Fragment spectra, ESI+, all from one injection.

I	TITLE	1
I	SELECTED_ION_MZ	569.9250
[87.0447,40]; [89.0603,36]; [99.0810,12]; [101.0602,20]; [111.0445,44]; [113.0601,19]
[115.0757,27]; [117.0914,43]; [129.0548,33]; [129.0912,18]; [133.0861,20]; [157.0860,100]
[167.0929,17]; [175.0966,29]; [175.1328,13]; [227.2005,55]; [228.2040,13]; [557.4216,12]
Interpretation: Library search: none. Formula: undetermined. Small ions: 129.0912 C7H13O2+, 129.0548 C6H9O3+, 117.0914 C6H13O2+, 115.0757 C6H11O2+, 113.0601 C6H9O2+, 111.0445 C6H7O2+, 101.0602 C5H9O2+, 99.0810 C6H11O+, 89.0603 C4H9O2+, 87.0447 C4H7O2+. Possible markers: 89.0603 (polyethylene glycol unit). Eluted at 1906 s.

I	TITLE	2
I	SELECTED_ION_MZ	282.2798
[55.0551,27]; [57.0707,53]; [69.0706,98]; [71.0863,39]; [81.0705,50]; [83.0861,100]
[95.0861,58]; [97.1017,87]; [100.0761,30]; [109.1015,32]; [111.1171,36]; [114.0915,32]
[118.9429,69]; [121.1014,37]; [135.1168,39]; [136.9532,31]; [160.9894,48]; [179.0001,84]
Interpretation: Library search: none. Formula: undetermined. Small ions: 114.0915 C6H12NO+, 111.1171 C8H15+, 109.1015 C8H13+, 100.0761 C5H10NO+, 97.1017 C7H13+, 95.0861 C7H11+, 83.0861 C6H11+, 81.0705 C6H9+, 71.0863 C5H11+, 69.0706 C5H9+, 57.0707 C4H9+. Eluted at 1907 s.

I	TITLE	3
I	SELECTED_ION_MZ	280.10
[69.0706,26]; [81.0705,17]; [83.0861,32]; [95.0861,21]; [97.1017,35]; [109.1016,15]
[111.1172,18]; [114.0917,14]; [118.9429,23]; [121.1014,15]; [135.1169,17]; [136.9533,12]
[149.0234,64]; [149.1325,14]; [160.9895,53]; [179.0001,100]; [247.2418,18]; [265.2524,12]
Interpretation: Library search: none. Formula: undetermined. Small ions: 121.1014 C9H13+, 114.0917 C6H12NO+, 111.1172 C8H15+, 109.1016 C8H13+, 97.1017 C7H13+, 95.0861 C7H11+, 83.0861 C6H11+, 81.0705 C6H9+, 69.0706 C5H9+. Eluted at 1907 s.

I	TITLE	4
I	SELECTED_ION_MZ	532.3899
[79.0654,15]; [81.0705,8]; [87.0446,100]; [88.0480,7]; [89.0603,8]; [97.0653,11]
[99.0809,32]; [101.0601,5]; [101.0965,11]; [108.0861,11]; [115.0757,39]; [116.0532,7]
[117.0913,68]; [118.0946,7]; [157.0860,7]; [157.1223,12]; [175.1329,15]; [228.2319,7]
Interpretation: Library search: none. Formula: undetermined. Small ions: 117.0913 C6H13O2+, 115.0757 C6H11O2+, 101.0965 C6H13O+, 99.0809 C6H11O+, 97.0653 C6H9O+, 89.0603 C4H9O2+, 87.0446 C4H7O2+, 81.0705 C6H9+. Eluted at 1907 s.

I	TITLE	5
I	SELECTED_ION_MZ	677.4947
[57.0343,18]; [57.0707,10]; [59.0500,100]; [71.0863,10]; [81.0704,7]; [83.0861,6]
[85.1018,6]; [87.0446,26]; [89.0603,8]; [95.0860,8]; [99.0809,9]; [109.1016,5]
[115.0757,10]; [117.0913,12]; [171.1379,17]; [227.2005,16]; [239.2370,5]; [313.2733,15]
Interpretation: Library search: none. Formula: undetermined. Small ions: 117.0913 C6H13O2+, 115.0757 C6H11O2+, 109.1016 C8H13+, 99.0809 C6H11O+, 95.0860 C7H11+, 89.0603 C4H9O2+, 87.0446 C4H7O2+, 85.1018 C6H13+, 83.0861 C6H11+, 81.0704 C6H9+, 71.0863 C5H11+, 59.0500 C3H7O+, 57.0707 C4H9+. Eluted at 1908 s.

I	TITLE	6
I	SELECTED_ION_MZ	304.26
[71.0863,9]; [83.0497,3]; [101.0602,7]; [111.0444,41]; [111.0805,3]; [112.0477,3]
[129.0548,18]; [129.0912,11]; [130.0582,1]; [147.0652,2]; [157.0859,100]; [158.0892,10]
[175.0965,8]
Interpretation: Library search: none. Formula: undetermined. Small ions: 129.0912 C7H13O2+, 101.0602 C5H9O2+, 71.0863 C5H11+. Eluted at 1908 s.

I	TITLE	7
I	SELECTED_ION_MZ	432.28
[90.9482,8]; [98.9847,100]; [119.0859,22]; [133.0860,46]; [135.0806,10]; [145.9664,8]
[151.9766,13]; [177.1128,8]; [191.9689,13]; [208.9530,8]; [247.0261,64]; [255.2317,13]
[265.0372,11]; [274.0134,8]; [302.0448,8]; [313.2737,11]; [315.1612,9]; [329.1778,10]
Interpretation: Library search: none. Formula: undetermined. Small ions: 119.0859 C9H11+. Eluted at 1909 s.

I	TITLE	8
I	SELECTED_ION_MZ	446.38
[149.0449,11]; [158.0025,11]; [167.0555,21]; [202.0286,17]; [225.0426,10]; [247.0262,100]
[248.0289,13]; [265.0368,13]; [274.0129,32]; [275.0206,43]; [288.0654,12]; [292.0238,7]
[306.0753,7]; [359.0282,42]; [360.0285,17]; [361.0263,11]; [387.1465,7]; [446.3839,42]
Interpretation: Likely siloxane background ion. A better scan would help confirm this. Estimated probability 0.93. Eluted at 1909 s.

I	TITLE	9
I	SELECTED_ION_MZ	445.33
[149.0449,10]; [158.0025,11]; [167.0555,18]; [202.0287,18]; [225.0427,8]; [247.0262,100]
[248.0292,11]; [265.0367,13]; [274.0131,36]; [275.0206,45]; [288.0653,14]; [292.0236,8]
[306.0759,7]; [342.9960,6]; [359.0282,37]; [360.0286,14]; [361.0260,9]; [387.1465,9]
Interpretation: Likely siloxane background ion. A better scan would help confirm this. Estimated probability 0.93. Eluted at 1909 s.

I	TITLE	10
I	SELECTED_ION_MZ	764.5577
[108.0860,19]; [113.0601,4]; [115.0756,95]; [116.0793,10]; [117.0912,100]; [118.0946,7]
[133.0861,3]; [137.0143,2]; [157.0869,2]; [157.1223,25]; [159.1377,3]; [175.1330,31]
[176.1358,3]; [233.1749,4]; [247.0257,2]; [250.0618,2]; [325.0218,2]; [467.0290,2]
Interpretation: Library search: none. Formula: undetermined. Small ions: 117.0912 C6H13O2+, 115.0756 C6H11O2+. Eluted at 1909 s.

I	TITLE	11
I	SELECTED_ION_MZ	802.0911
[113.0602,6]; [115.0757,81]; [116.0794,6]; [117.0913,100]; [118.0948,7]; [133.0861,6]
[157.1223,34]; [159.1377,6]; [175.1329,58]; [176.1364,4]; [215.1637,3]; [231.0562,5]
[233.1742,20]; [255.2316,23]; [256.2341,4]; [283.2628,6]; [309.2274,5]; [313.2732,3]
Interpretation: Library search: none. Formula: undetermined. Small ions: 117.0913 C6H13O2+, 115.0757 C6H11O2+, 113.0602 C6H9O2+. Eluted at 1911 s.

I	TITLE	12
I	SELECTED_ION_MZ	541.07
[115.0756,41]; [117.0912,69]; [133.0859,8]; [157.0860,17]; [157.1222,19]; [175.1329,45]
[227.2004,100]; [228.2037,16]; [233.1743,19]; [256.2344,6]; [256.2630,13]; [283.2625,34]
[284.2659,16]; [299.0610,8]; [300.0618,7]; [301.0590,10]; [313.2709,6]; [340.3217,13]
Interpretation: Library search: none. Formula: undetermined. Small ions: 117.0912 C6H13O2+, 115.0756 C6H11O2+. Eluted at 1912 s.

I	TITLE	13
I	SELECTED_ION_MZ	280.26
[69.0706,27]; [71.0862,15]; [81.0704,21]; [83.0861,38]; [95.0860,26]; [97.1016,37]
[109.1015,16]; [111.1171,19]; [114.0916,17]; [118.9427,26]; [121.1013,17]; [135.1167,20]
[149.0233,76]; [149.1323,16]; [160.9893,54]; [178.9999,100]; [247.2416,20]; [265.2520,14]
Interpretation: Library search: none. Formula: undetermined. Small ions: 71.0862 C5H11+, 69.0706 C5H9+. Eluted at 1912 s.

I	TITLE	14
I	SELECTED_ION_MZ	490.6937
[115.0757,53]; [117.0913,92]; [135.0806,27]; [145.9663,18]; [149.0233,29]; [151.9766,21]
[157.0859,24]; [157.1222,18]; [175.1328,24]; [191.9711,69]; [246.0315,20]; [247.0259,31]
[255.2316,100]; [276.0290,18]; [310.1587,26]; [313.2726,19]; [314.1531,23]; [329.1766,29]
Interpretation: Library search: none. Formula: undetermined. Small ions: 117.0913 C6H13O2+, 115.0757 C6H11O2+. Eluted at 1913 s.

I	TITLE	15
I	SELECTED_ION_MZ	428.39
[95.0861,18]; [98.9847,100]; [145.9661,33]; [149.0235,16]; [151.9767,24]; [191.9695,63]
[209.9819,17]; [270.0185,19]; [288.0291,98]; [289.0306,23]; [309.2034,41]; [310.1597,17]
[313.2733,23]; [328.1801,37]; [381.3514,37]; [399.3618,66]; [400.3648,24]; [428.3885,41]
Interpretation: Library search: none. Formula: undetermined. Small ions: 95.0861 C7H11+. Eluted at 1913 s.

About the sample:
Source: Theonella swinhoei
Instrument: Q Exactive
Sample: strain: yellow chemotype; material: whole sponge
Dataset: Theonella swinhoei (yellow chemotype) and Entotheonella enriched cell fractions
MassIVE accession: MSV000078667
